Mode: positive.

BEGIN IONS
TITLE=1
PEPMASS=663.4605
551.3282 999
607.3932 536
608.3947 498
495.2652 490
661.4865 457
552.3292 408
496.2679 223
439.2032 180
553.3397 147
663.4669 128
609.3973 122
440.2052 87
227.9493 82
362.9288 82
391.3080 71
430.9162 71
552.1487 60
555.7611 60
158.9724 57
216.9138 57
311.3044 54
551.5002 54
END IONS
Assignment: Neutral losses: C4H8 to 607.3932. [M+H]+ of C42H63O4P, probably Tris(2,4-di-tert-butylphenyl)phosphate, CC(C)(C)c1ccc(OP(=O)(Oc2ccc(C(C)(C)C)cc2C(C)(C)C)Oc2ccc(C(C)(C)C)cc2C(C)(C)C)c(C(C)(C)C)c1. Class: Organic phosphoric acids and derivatives. A better scan would help confirm this. It comes off at 48.7 min.
Structure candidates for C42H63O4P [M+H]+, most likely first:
- 0.77 Tris(2,4-di-tert-butylphenyl)phosphate, CC(C)(C)c1ccc(OP(=O)(Oc2ccc(C(C)(C)C)cc2C(C)(C)C)Oc2ccc(C(C)(C)C)cc2C(C)(C)C)c(C(C)(C)C)c1
- 0.23 not listed

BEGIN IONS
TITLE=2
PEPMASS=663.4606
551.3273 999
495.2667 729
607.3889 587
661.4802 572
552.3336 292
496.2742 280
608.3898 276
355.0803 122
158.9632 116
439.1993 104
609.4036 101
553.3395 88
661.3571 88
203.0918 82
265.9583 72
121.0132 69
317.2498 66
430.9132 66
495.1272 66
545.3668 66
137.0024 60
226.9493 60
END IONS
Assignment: [M+H]+ of C42H63O4P, probably Tris(2,4-di-tert-butylphenyl)phosphate, CC(C)(C)c1ccc(OP(=O)(Oc2ccc(C(C)(C)C)cc2C(C)(C)C)Oc2ccc(C(C)(C)C)cc2C(C)(C)C)c(C(C)(C)C)c1. Class: Organic phosphoric acids and derivatives. A better scan would help confirm this. It comes off at 48.7 min.
Structure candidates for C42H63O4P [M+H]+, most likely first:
- 0.75 Tris(2,4-di-tert-butylphenyl)phosphate, CC(C)(C)c1ccc(OP(=O)(Oc2ccc(C(C)(C)C)cc2C(C)(C)C)Oc2ccc(C(C)(C)C)cc2C(C)(C)C)c(C(C)(C)C)c1
- 0.25 not listed

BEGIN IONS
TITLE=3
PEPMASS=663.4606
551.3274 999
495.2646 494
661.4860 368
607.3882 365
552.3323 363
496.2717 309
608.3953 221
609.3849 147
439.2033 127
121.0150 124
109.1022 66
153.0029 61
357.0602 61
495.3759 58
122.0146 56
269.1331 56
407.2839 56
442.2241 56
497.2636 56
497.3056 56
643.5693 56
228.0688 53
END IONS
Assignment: Tentatively Tris(2,4-di-tert-butylphenyl)phosphate, CC(C)(C)c1ccc(OP(=O)(Oc2ccc(C(C)(C)C)cc2C(C)(C)C)Oc2ccc(C(C)(C)C)cc2C(C)(C)C)c(C(C)(C)C)c1 (C42H63O4P, [M+H]+). A better scan would help confirm this. It comes off at 48.7 min.
Structure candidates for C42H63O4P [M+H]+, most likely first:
- 0.67 Tris(2,4-di-tert-butylphenyl)phosphate, CC(C)(C)c1ccc(OP(=O)(Oc2ccc(C(C)(C)C)cc2C(C)(C)C)Oc2ccc(C(C)(C)C)cc2C(C)(C)C)c(C(C)(C)C)c1
- 0.33 not listed

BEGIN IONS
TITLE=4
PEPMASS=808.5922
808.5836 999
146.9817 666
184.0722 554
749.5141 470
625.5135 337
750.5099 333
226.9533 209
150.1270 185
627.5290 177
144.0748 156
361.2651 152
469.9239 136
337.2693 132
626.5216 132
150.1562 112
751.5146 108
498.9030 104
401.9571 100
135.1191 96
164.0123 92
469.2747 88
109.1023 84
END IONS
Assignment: Neutral losses: C3H9N to 749.5141. Best ion formula, uncertain: C46H83NO8P+. A better scan would help confirm this. It comes off at 48.7 min.

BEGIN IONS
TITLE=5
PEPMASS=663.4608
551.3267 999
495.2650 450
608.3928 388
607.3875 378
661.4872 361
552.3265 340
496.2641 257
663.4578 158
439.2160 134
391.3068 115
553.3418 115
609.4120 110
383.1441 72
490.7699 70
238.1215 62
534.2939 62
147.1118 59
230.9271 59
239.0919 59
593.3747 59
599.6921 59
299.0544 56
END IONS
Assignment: Tentatively Tris(2,4-di-tert-butylphenyl)phosphate, CC(C)(C)c1ccc(OP(=O)(Oc2ccc(C(C)(C)C)cc2C(C)(C)C)Oc2ccc(C(C)(C)C)cc2C(C)(C)C)c(C(C)(C)C)c1 (C42H63O4P, [M+H]+). A better scan would help confirm this. It comes off at 48.7 min.
Structure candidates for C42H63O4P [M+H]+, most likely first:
- 0.70 Tris(2,4-di-tert-butylphenyl)phosphate, CC(C)(C)c1ccc(OP(=O)(Oc2ccc(C(C)(C)C)cc2C(C)(C)C)Oc2ccc(C(C)(C)C)cc2C(C)(C)C)c(C(C)(C)C)c1
- 0.30 not listed

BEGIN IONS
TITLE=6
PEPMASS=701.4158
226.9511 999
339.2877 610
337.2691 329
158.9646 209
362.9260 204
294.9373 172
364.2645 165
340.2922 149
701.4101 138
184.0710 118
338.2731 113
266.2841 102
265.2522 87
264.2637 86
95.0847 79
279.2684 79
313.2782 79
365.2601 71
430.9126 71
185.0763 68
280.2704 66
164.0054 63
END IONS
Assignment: Best ion formula, uncertain: C42H63KO4P+. This ion alone may not settle the call. Much of the strong signal is not assigned to this ion. It comes off at 48.8 min.

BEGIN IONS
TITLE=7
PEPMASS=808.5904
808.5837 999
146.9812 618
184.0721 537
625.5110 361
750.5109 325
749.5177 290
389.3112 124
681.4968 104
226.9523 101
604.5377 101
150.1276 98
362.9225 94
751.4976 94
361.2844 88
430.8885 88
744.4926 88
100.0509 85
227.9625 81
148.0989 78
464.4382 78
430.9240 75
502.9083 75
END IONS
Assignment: Neutral losses: C3H9N to 749.5177. Best ion formula, uncertain: C46H83NO8P+. A better scan would help confirm this. It comes off at 48.8 min.

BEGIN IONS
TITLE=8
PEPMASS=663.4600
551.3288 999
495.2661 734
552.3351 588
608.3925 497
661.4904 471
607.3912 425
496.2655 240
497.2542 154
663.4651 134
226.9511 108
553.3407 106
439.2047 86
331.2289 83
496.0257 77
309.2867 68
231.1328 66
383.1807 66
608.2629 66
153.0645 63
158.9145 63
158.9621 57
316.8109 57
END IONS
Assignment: Neutral losses: C4H8 to 607.3912. [M+H]+ of C42H63O4P, probably Tris(2,4-di-tert-butylphenyl)phosphate, CC(C)(C)c1ccc(OP(=O)(Oc2ccc(C(C)(C)C)cc2C(C)(C)C)Oc2ccc(C(C)(C)C)cc2C(C)(C)C)c(C(C)(C)C)c1. Class: Organic phosphoric acids and derivatives. It comes off at 48.8 min.
Structure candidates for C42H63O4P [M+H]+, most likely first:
- 0.76 Tris(2,4-di-tert-butylphenyl)phosphate, CC(C)(C)c1ccc(OP(=O)(Oc2ccc(C(C)(C)C)cc2C(C)(C)C)Oc2ccc(C(C)(C)C)cc2C(C)(C)C)c(C(C)(C)C)c1
- 0.24 not listed

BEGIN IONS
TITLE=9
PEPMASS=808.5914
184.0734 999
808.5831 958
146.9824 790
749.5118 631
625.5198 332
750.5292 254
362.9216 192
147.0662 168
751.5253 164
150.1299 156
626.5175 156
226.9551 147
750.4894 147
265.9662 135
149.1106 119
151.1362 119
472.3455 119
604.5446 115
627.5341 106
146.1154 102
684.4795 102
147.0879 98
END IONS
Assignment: Neutral losses: C3H9N to 749.5118. Likely the lipid PC 38:5 (C46H82NO8P, [M+H]+). It comes off at 48.9 min.

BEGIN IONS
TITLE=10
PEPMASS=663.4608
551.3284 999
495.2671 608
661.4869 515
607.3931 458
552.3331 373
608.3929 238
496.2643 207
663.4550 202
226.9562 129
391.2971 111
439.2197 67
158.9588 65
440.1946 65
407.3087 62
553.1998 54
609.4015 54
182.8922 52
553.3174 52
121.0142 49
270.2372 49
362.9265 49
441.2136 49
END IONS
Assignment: Neutral losses: C4H8 to 607.3931. Best ion formula, uncertain: C42H64O4P+. A better scan would help confirm this. It comes off at 48.9 min.
Structure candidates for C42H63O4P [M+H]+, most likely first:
- 0.33 Tris(2,4-di-tert-butylphenyl)phosphate, CC(C)(C)c1ccc(OP(=O)(Oc2ccc(C(C)(C)C)cc2C(C)(C)C)Oc2ccc(C(C)(C)C)cc2C(C)(C)C)c(C(C)(C)C)c1
- 0.67 not listed

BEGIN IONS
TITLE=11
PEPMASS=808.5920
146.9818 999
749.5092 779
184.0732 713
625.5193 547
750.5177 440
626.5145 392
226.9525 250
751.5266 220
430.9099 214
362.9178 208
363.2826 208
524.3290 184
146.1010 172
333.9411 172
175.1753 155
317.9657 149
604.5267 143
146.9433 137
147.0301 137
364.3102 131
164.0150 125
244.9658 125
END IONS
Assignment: Neutral losses: C3H9N to 749.5092. Best ion formula, uncertain: C46H83NO8P+. A better scan would help confirm this. It comes off at 48.9 min.

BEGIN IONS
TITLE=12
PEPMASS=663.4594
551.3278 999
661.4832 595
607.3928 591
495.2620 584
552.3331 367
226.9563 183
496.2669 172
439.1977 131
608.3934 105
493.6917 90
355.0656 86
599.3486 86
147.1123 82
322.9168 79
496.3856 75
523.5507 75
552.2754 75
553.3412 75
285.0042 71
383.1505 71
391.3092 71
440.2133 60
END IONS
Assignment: Neutral losses: C4H8 to 607.3928. Tentatively Tris(2,4-di-tert-butylphenyl)phosphate, CC(C)(C)c1ccc(OP(=O)(Oc2ccc(C(C)(C)C)cc2C(C)(C)C)Oc2ccc(C(C)(C)C)cc2C(C)(C)C)c(C(C)(C)C)c1 (C42H63O4P, [M+H]+). It comes off at 49.0 min.
Structure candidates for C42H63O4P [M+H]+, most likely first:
- 0.52 Tris(2,4-di-tert-butylphenyl)phosphate, CC(C)(C)c1ccc(OP(=O)(Oc2ccc(C(C)(C)C)cc2C(C)(C)C)Oc2ccc(C(C)(C)C)cc2C(C)(C)C)c(C(C)(C)C)c1
- 0.04 tris(2,5-ditert-butylphenyl) phosphate, CC(C)(C)c1ccc(C(C)(C)C)c(OP(=O)(Oc2cc(C(C)(C)C)ccc2C(C)(C)C)Oc2cc(C(C)(C)C)ccc2C(C)(C)C)c1
- 0.44 not listed

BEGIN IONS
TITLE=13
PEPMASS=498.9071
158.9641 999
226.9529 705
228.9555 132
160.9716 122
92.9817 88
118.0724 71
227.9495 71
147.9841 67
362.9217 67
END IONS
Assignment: Reads as inorganic or metal-containing ion. It comes off at 49.0 min.

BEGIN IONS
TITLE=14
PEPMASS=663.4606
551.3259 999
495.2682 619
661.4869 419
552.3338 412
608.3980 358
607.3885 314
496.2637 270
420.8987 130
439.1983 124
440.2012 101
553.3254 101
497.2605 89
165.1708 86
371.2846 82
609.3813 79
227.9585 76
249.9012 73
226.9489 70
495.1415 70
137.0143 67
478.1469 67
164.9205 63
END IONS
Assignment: [M+H]+ of C42H63O4P, probably Tris(2,4-di-tert-butylphenyl)phosphate, CC(C)(C)c1ccc(OP(=O)(Oc2ccc(C(C)(C)C)cc2C(C)(C)C)Oc2ccc(C(C)(C)C)cc2C(C)(C)C)c(C(C)(C)C)c1. Class: Organic phosphoric acids and derivatives. It comes off at 49.1 min.
Structure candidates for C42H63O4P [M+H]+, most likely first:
- 0.78 Tris(2,4-di-tert-butylphenyl)phosphate, CC(C)(C)c1ccc(OP(=O)(Oc2ccc(C(C)(C)C)cc2C(C)(C)C)Oc2ccc(C(C)(C)C)cc2C(C)(C)C)c(C(C)(C)C)c1
- 0.22 not listed

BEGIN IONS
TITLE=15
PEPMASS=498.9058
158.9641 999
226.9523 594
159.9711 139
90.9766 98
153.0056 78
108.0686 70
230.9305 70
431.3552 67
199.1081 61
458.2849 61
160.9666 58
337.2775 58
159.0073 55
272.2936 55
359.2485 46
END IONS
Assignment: Reads as inorganic or metal-containing ion. It comes off at 49.2 min.

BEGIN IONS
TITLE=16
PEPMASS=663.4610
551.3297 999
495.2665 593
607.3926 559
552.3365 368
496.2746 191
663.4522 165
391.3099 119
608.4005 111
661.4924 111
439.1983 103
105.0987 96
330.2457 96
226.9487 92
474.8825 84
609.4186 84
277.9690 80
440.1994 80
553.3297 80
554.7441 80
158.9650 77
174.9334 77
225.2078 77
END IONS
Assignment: Neutral losses: C4H8 to 607.3926. Best ion formula, uncertain: C42H64O4P+. A better scan would help confirm this. It comes off at 49.2 min.
Structure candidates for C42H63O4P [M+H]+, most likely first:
- 0.37 Tris(2,4-di-tert-butylphenyl)phosphate, CC(C)(C)c1ccc(OP(=O)(Oc2ccc(C(C)(C)C)cc2C(C)(C)C)Oc2ccc(C(C)(C)C)cc2C(C)(C)C)c(C(C)(C)C)c1
- 0.03 tris(2,5-ditert-butylphenyl) phosphate, CC(C)(C)c1ccc(C(C)(C)C)c(OP(=O)(Oc2cc(C(C)(C)C)ccc2C(C)(C)C)Oc2cc(C(C)(C)C)ccc2C(C)(C)C)c1
- 0.60 not listed

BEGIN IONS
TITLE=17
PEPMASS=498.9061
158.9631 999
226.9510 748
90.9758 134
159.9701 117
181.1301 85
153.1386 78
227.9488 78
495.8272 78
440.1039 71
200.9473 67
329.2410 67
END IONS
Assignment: Reads as salt cluster ion (C7H3O10F6Na6+). It comes off at 49.8 min.

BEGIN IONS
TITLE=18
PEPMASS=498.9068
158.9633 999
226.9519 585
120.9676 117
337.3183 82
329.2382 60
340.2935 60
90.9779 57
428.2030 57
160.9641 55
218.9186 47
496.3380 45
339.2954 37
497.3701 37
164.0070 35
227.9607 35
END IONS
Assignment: Reads as inorganic or metal-containing ion. It comes off at 49.9 min.

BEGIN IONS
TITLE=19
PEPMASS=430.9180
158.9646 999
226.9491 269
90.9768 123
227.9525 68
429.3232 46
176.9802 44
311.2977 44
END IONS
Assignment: Reads as inorganic or metal-containing ion. It comes off at 50.0 min.

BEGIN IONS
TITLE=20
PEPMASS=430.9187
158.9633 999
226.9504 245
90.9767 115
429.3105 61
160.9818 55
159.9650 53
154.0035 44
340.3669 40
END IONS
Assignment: Reads as inorganic or metal-containing ion. It comes off at 50.0 min.

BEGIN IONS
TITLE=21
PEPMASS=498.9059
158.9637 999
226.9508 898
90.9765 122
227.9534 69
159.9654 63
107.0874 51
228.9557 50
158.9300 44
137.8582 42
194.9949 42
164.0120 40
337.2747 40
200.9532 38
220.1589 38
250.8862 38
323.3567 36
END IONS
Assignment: Reads as inorganic or metal-containing ion. It comes off at 50.0 min.

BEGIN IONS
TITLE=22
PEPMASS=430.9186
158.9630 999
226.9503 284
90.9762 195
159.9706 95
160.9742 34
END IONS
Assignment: Reads as inorganic or metal-containing ion. It comes off at 50.1 min.

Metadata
Sample origin: Homo sapiens
MS platform: maXis
This injection: method: maXis instrument, HPLC; material: sputum; clinical group: cystic fibrosis
Title: CF sputum HPLC CF v non-CF maxis
Repository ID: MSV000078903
